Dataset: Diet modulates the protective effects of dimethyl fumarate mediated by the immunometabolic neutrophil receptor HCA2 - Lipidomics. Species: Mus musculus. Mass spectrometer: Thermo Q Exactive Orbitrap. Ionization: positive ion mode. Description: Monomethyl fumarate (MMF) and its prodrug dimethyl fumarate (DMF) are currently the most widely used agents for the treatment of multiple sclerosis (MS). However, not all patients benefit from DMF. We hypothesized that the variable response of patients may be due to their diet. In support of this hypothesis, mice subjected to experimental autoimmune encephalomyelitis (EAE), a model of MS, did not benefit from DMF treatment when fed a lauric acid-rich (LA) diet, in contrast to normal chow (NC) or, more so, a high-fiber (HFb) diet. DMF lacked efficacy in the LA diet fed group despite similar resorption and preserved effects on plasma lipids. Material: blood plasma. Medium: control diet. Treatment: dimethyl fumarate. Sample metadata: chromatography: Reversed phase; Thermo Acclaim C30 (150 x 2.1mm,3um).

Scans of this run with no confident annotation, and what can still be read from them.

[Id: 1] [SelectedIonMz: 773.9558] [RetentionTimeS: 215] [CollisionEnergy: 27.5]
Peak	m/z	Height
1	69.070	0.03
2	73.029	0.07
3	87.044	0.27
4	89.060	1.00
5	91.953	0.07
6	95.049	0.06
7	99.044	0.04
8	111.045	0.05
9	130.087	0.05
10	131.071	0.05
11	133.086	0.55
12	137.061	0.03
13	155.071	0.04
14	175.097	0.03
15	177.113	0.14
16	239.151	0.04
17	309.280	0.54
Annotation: By mass alone: 89.060 C4H9O2+, 87.044 C4H7O2+, 73.029 C3H5O2+. The spectrum may be mixed.

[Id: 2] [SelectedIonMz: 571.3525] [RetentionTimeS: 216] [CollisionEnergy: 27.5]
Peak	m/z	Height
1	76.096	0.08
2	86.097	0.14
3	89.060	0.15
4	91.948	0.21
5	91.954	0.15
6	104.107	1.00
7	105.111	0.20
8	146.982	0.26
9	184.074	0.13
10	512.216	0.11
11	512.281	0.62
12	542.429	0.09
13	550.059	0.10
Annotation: Losses from the precursor: C3H9N to 512.281. By mass alone: 104.107 C5H14NO+, 89.060 C4H9O2+, 86.097 C5H12N+. The spectrum may be mixed.

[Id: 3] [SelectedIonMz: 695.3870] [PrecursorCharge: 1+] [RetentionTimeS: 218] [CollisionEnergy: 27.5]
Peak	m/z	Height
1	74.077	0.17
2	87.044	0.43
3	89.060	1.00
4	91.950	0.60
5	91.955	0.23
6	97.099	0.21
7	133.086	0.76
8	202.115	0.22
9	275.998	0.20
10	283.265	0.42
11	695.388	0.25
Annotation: By mass alone: 89.060 C4H9O2+, 87.044 C4H7O2+. The spectrum may be mixed.

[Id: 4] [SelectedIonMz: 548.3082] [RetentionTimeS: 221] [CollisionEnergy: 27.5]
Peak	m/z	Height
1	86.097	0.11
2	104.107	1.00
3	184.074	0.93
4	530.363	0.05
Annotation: By mass alone: 104.107 C5H14NO+, 86.097 C5H12N+. The spectrum may be mixed.

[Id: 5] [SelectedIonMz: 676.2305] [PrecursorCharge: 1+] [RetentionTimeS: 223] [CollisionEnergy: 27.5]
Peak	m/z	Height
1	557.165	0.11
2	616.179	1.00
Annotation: Ranked ion formulas (unconfirmed): C36H39NO10P+, score 0.18; C43H34NO7+, score 0.15.

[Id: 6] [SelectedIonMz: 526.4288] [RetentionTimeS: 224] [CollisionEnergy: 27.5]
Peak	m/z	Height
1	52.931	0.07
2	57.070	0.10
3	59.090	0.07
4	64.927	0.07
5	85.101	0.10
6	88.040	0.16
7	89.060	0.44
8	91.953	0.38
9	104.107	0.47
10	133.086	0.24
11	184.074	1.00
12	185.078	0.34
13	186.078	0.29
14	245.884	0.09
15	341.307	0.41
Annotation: By mass alone: 104.107 C5H14NO+, 89.060 C4H9O2+, 88.040 C3H6NO2+, 85.101 C6H13+, 57.070 C4H9+.

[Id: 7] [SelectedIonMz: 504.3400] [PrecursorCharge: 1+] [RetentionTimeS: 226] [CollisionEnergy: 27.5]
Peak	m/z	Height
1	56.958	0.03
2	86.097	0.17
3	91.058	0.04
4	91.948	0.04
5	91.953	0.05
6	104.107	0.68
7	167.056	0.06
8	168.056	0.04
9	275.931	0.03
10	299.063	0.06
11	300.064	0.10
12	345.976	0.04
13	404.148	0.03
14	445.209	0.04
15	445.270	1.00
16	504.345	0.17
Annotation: Tentatively the lipid LPC O-16:0 (C24H52NO6P, [M+Na]+).
Peak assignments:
86.097 = C5H12N+
104.107 = C5H14NO+
445.270 = C21H43NaO6P+ loss of C3H9N
504.345 = precursor

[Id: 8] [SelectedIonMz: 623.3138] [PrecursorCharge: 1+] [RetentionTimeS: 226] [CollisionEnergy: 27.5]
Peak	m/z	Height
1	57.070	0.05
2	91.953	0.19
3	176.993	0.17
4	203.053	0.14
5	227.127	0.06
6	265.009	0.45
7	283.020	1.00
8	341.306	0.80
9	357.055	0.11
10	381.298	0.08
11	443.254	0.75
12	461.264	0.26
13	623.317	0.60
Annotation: Tentatively the lipid LPI 18:0 (C27H53O12P, [M+Na]+). This ion alone may not settle the call.
Peak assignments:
57.070 = C4H9+
176.993 = C3H7NaO5P+
203.053 = C6H12NaO6+
265.009 = C6H11NaO8P+
283.020 = C6H13NaO9P+
341.306 = C21H41O3+
357.055 = C9H19NaO11P+
443.254 = C21H41NaO6P+
461.264 = C21H43NaO7P+
623.317 = precursor
